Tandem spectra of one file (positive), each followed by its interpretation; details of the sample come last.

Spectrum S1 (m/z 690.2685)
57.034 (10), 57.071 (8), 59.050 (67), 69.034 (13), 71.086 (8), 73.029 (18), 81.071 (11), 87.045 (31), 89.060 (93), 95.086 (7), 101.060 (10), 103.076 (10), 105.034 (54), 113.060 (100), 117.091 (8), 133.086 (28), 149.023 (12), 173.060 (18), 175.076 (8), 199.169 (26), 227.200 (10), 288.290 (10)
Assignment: Candidate ion formulas, none certain: C41H40NO9+, score 0.09. Fragments with one fitting formula: 89.060 C4H9O2+, 87.045 C4H7O2+, 81.071 C6H9+, 73.029 C3H5O2+, 71.086 C5H11+, 59.050 C3H7O+, 57.071 C4H9+, 57.034 C3H5O+. RT 1525 s.

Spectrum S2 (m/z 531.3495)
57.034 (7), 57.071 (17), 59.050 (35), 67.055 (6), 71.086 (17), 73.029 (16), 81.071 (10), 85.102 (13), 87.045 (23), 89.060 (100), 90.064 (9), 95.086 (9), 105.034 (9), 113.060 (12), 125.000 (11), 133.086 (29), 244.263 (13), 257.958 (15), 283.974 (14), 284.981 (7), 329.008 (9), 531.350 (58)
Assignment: Tentatively CCCCCCCCCCCC(=O)OCCOCCOCCOCCOCCOCCOCCO or a related isomer (C26H52O9, [M+Na]+). This ion alone may not settle the call. RT 1519 s.
Peak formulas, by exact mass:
57.034 C3H5O+
57.071 C4H9+
59.050 C3H7O+
67.055 C5H7+
71.086 C5H11+
73.029 C3H5O2+
81.071 C6H9+
85.102 C6H13+
87.045 C4H7O2+
89.060 C4H9O2+
95.086 C7H11+
105.034 C7H5O+
113.060 C6H9O2+
531.350 C26H52NaO9+ (precursor)

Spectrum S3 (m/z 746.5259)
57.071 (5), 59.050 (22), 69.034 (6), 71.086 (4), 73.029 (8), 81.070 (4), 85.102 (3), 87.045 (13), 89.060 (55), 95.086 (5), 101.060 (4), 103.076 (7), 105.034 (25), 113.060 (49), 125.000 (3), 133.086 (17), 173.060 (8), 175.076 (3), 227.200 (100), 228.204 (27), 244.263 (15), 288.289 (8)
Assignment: Tentatively CCCCCCCCCCCC(=O)OCCOCCOCCOCCOCCOCCOCCOCCOCCOCCOCCOCCO or a related isomer (C36H72O14, [M+NH4]+). RT 1532 s.
Ranked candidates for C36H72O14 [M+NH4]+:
0.34 CCCCCCCCCCCC(=O)OCCOCCOCCOCCOCCOCCOCCOCCOCCOCCOCCOCCO
0.66 not listed
Peak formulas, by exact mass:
57.071 C4H9+
59.050 C3H7O+
69.034 C4H5O+
71.086 C5H11+
73.029 C3H5O2+
81.070 C6H9+
87.045 C4H7O2+
89.060 C4H9O2+
95.086 C7H11+
103.076 C5H11O2+
105.034 C7H5O+
113.060 C6H9O2+
227.200 C14H27O2+
244.263 C15H34NO+
288.289 C17H38NO2+

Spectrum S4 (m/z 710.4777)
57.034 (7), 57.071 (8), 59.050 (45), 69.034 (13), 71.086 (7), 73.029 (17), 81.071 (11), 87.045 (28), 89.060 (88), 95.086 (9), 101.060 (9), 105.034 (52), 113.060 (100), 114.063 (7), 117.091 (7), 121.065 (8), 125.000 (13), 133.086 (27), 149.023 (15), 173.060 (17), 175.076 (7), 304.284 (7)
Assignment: Candidate ion formulas, none certain: C39H69NO8P+, score 0.24. Fragments with one fitting formula: 89.060 C4H9O2+, 87.045 C4H7O2+, 81.071 C6H9+, 73.029 C3H5O2+, 71.086 C5H11+, 59.050 C3H7O+, 57.071 C4H9+, 57.034 C3H5O+. RT 1521 s.

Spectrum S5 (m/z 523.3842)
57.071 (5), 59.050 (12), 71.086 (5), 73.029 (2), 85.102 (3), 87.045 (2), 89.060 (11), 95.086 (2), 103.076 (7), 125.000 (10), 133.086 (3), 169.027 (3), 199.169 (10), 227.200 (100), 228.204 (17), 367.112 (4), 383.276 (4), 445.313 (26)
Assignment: Tentatively CCCCCCCCCCCC(=O)OCCOCCOCCOCCOCCOCCOCCOC or a related isomer (C27H54O9, [M+H]+). RT 1532 s.
Ranked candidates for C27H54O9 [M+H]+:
0.38 CCCCCCCCCCCC(=O)OCCOCCOCCOCCOCCOCCOCCOC
0.62 not listed
Peak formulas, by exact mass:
57.071 C4H9+
59.050 C3H7O+
71.086 C5H11+
89.060 C4H9O2+
103.076 C5H11O2+
199.169 C12H23O2+
227.200 C14H27O2+
445.313 C24H45O7+ (loss of C3H10O2)

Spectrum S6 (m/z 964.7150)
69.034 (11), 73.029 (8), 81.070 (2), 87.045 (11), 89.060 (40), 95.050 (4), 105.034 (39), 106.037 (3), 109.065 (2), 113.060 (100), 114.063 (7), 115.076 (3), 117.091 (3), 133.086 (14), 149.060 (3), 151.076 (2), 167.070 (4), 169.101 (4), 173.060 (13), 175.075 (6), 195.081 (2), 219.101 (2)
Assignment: Fragments with one fitting formula: 89.060 C4H9O2+, 87.045 C4H7O2+, 73.029 C3H5O2+. RT 1535 s.

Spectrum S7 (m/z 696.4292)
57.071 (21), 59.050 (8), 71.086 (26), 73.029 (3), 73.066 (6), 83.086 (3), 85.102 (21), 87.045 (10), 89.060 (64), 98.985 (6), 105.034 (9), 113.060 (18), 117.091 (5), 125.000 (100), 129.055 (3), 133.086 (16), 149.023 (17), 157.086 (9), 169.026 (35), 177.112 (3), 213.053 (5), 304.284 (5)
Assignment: Fragments with one fitting formula: 89.060 C4H9O2+, 87.045 C4H7O2+, 85.102 C6H13+, 71.086 C5H11+, 59.050 C3H7O+, 57.071 C4H9+. RT 1520 s.

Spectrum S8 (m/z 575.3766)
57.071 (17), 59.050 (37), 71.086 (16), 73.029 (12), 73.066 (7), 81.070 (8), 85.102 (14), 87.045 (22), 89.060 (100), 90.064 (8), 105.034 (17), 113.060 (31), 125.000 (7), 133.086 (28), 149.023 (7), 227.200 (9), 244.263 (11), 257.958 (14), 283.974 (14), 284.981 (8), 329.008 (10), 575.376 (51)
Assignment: Ion C28H56NaO10+, likely [M+Na]+ of C28H56O10; structure open. RT 1533 s.
Ranked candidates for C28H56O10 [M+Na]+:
0.14 CCCCCCCCCCCC(=O)OCCOCCOCCOCCOCCOCCOCCOCCO
0.86 not listed
Peak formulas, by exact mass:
57.071 C4H9+
59.050 C3H7O+
71.086 C5H11+
73.029 C3H5O2+
73.066 C4H9O+
81.070 C6H9+
85.102 C6H13+
87.045 C4H7O2+
89.060 C4H9O2+
105.034 C7H5O+
113.060 C6H9O2+
227.200 C14H27O2+
575.376 C28H56NaO10+ (precursor)

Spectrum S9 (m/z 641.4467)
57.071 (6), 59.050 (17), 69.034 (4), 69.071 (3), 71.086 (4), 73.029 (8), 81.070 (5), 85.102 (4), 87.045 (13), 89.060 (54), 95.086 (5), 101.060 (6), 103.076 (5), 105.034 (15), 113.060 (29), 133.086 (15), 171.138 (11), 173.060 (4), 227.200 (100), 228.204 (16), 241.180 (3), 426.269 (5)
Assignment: Tentative composition C32H65O12+. RT 1522 s.
Ranked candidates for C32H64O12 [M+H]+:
0.21 CCCCCCCCCCCC(=O)OCCOCCOCCOCCOCCOCCOCCOCCOCCOCCO
0.79 not listed
Peak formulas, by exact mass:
57.071 C4H9+
59.050 C3H7O+
71.086 C5H11+
73.029 C3H5O2+
81.070 C6H9+
87.045 C4H7O2+
89.060 C4H9O2+
95.086 C7H11+
101.060 C5H9O2+
103.076 C5H11O2+
105.034 C7H5O+
113.060 C6H9O2+
171.138 C10H19O2+
227.200 C14H27O2+

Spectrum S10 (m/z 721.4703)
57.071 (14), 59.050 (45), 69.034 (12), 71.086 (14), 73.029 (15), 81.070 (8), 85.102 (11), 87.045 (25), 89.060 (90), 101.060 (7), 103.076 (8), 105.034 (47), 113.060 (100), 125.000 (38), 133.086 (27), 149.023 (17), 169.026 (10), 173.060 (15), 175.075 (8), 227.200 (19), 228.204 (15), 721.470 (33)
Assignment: Tentatively CCCCCCCCCCCC(=O)OCCOCCOCCOCCOCCOCCOCCOCCOCCOCCOCCOC or a related isomer (C35H70O13, [M+Na]+). This ion alone may not settle the call. RT 1527 s.
Peak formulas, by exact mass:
57.071 C4H9+
59.050 C3H7O+
69.034 C4H5O+
71.086 C5H11+
73.029 C3H5O2+
81.070 C6H9+
85.102 C6H13+
87.045 C4H7O2+
89.060 C4H9O2+
101.060 C5H9O2+
103.076 C5H11O2+
105.034 C7H5O+
113.060 C6H9O2+
227.200 C14H27O2+
721.470 C35H70NaO13+ (precursor)

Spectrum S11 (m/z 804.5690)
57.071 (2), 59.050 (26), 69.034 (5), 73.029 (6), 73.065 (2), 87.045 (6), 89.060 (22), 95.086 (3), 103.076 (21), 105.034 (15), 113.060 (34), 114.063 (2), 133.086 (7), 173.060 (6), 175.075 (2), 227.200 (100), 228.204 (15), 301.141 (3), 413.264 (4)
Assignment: Tentatively CCCCCCCCCCCC(=O)OCCOCCOCCOCCOCCOCCOCCOCCOCCOCCOCCOCCOCCOC or a related isomer (C39H78O15, [M+NH4]+). RT 1532 s.
Ranked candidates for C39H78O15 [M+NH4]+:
0.70 CCCCCCCCCCCC(=O)OCCOCCOCCOCCOCCOCCOCCOCCOCCOCCOCCOCCOCCOC
0.30 not listed
Peak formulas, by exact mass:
59.050 C3H7O+
69.034 C4H5O+
73.029 C3H5O2+
87.045 C4H7O2+
89.060 C4H9O2+
103.076 C5H11O2+
105.034 C7H5O+
113.060 C6H9O2+
227.200 C14H27O2+

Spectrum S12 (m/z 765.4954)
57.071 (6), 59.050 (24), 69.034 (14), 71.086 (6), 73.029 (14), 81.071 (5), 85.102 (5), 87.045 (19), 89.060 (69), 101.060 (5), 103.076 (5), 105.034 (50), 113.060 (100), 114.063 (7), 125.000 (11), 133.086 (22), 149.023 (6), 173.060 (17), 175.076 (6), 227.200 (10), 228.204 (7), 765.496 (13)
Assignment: Tentatively CCCCCCCCCCCC(=O)OCCOCCOCCOCCOCCOCCOCCOCCOCCOCCOCCOCCOC or a related isomer (C37H74O14, [M+Na]+). Likely class: Fatty Acyls. This ion alone may not settle the call. RT 1521 s.
Peak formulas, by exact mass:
57.071 C4H9+
59.050 C3H7O+
69.034 C4H5O+
71.086 C5H11+
73.029 C3H5O2+
81.071 C6H9+
85.102 C6H13+
87.045 C4H7O2+
89.060 C4H9O2+
101.060 C5H9O2+
103.076 C5H11O2+
105.034 C7H5O+
113.060 C6H9O2+
227.200 C14H27O2+
765.496 C37H74NaO14+ (precursor)

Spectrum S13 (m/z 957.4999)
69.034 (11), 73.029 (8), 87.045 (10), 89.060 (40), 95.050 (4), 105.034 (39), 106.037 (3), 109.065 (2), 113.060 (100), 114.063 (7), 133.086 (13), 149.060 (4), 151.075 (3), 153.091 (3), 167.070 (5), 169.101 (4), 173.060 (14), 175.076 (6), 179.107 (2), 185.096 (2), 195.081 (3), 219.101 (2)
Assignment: Fragments with one fitting formula: 89.060 C4H9O2+, 87.045 C4H7O2+, 73.029 C3H5O2+. RT 1523 s.

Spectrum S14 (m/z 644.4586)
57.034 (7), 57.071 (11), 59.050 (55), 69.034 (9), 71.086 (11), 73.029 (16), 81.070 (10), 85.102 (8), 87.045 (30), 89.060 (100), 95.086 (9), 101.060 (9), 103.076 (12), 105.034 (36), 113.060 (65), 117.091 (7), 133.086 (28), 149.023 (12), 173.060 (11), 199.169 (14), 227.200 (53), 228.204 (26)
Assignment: Tentative composition C31H66NO12+. The call may need more than this one scan. RT 1524 s.
Peak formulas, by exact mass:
57.034 C3H5O+
57.071 C4H9+
59.050 C3H7O+
69.034 C4H5O+
71.086 C5H11+
73.029 C3H5O2+
81.070 C6H9+
85.102 C6H13+
87.045 C4H7O2+
89.060 C4H9O2+
95.086 C7H11+
101.060 C5H9O2+
103.076 C5H11O2+
105.034 C7H5O+
113.060 C6H9O2+
117.091 C6H13O2+
199.169 C12H23O2+
227.200 C14H27O2+

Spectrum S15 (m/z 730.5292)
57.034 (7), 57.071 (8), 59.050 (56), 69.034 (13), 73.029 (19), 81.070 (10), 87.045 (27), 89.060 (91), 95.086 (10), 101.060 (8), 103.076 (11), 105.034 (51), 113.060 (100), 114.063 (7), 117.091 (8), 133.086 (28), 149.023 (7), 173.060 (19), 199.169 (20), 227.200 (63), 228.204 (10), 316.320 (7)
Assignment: Tentative composition C36H76NO13+. RT 1519 s.
Ranked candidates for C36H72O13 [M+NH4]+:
0.13 CCCCCCCCCCCC(=O)OCCOCCOCCOCCOCCOCCOCCOCCOCCOCCOCCOCC
0.87 not listed
Peak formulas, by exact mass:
57.034 C3H5O+
57.071 C4H9+
59.050 C3H7O+
69.034 C4H5O+
73.029 C3H5O2+
81.070 C6H9+
87.045 C4H7O2+
89.060 C4H9O2+
95.086 C7H11+
101.060 C5H9O2+
103.076 C5H11O2+
105.034 C7H5O+
113.060 C6H9O2+
117.091 C6H13O2+
199.169 C12H23O2+
227.200 C14H27O2+
316.320 C19H42NO2+

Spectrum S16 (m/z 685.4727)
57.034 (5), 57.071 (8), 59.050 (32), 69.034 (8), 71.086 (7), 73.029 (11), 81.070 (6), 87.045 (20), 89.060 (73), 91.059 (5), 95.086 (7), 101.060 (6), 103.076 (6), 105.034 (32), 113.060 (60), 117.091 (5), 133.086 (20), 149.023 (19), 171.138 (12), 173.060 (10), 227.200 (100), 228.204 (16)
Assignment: Ion C34H69O13+, likely [M+H]+ of C34H68O13; structure open. RT 1518 s.
Ranked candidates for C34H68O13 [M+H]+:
0.54 CCCCCCCCCCCC(=O)OCCOCCOCCOCCOCCOCCOCCOCCOCCOCCOCCO
0.46 not listed
Peak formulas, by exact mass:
57.034 C3H5O+
57.071 C4H9+
59.050 C3H7O+
69.034 C4H5O+
71.086 C5H11+
73.029 C3H5O2+
81.070 C6H9+
87.045 C4H7O2+
89.060 C4H9O2+
95.086 C7H11+
101.060 C5H9O2+
103.076 C5H11O2+
105.034 C7H5O+
113.060 C6H9O2+
117.091 C6H13O2+
171.138 C10H19O2+
227.200 C14H27O2+

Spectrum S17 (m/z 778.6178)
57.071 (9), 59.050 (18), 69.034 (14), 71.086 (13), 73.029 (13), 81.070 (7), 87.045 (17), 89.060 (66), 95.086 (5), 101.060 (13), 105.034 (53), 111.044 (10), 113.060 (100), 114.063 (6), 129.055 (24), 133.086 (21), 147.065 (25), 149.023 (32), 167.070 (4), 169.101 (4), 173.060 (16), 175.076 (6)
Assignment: Fragments with one fitting formula: 89.060 C4H9O2+, 87.045 C4H7O2+, 81.070 C6H9+, 73.029 C3H5O2+, 71.086 C5H11+, 59.050 C3H7O+, 57.071 C4H9+. RT 1526 s.

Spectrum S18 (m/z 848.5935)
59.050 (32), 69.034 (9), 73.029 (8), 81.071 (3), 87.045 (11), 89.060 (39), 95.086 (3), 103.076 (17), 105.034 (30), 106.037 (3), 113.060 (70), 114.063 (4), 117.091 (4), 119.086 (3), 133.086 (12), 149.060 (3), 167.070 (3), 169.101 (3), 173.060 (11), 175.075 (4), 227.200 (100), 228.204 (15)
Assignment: Tentative composition C41H86NO16+. RT 1531 s.
Ranked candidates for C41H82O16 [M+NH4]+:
0.51 CCCCCCCCCCCC(=O)OCCOCCOCCOCCOCCOCCOCCOCCOCCOCCOCCOCCOCCOCCOC
0.49 not listed
Peak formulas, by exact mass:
59.050 C3H7O+
69.034 C4H5O+
73.029 C3H5O2+
87.045 C4H7O2+
89.060 C4H9O2+
103.076 C5H11O2+
105.034 C7H5O+
113.060 C6H9O2+
175.075 C11H11O2+
227.200 C14H27O2+

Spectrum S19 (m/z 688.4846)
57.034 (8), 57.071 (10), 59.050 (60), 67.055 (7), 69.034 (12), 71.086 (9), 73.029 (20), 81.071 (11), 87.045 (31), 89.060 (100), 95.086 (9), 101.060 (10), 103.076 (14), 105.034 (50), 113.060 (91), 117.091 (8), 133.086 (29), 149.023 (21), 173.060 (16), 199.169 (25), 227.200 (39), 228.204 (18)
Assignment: Fragments with one fitting formula: 89.060 C4H9O2+, 87.045 C4H7O2+, 81.071 C6H9+, 73.029 C3H5O2+, 71.086 C5H11+, 67.055 C5H7+, 59.050 C3H7O+, 57.071 C4H9+, 57.034 C3H5O+. RT 1523 s.

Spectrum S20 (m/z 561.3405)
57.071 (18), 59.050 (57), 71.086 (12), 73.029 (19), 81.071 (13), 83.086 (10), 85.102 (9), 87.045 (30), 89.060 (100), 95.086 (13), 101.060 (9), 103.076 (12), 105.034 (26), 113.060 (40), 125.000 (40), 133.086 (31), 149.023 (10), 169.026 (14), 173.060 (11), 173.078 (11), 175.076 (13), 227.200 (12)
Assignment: Tentatively CCCCCCCCCCCC(=O)OCCOCCOCCOCCOCCOCCOCCOC or a related isomer (C27H54O9, [M+K]+). This ion alone may not settle the call. RT 1534 s.
Peak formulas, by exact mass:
57.071 C4H9+
59.050 C3H7O+
71.086 C5H11+
73.029 C3H5O2+
81.071 C6H9+
83.086 C6H11+
85.102 C6H13+
87.045 C4H7O2+
89.060 C4H9O2+
95.086 C7H11+
101.060 C5H9O2+
103.076 C5H11O2+
105.034 C7H5O+
113.060 C6H9O2+
125.000 C4H6KO2+
169.026 C6H10KO3+
175.076 C11H11O2+
227.200 C14H27O2+

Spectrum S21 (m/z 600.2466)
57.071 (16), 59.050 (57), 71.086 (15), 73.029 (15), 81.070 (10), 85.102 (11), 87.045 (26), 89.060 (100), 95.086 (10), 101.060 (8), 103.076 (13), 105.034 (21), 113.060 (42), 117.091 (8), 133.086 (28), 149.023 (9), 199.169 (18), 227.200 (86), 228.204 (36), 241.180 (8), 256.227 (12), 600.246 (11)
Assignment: Candidate ion formulas, none certain: C24H42NO16+, score 0.10. Fragments with one fitting formula: 89.060 C4H9O2+, 87.045 C4H7O2+, 85.102 C6H13+, 81.070 C6H9+, 73.029 C3H5O2+, 71.086 C5H11+, 59.050 C3H7O+, 57.071 C4H9+. RT 1527 s.

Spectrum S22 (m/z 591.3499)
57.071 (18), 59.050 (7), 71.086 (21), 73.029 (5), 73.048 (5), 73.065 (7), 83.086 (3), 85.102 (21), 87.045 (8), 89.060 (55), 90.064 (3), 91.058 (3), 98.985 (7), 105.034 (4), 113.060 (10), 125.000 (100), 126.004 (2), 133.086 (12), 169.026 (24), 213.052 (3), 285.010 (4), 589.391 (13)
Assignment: Tentatively CCCCCCCCCCCC(=O)OCCOCCOCCOCCOCCOCCOCCOCCO or a related isomer (C28H56O10, [M+K]+). Likely class: Fatty Acyls. This ion alone may not settle the call. RT 1522 s.
Peak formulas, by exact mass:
57.071 C4H9+
59.050 C3H7O+
71.086 C5H11+
73.029 C3H5O2+
73.065 C4H9O+
85.102 C6H13+
87.045 C4H7O2+
89.060 C4H9O2+
98.985 C2H4KO2+
105.034 C7H5O+
113.060 C6H9O2+
125.000 C4H6KO2+
169.026 C6H10KO3+

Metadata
Species: Theonella swinhoei
Acquired on: Q Exactive
Run details: strain: yellow chemotype
Title: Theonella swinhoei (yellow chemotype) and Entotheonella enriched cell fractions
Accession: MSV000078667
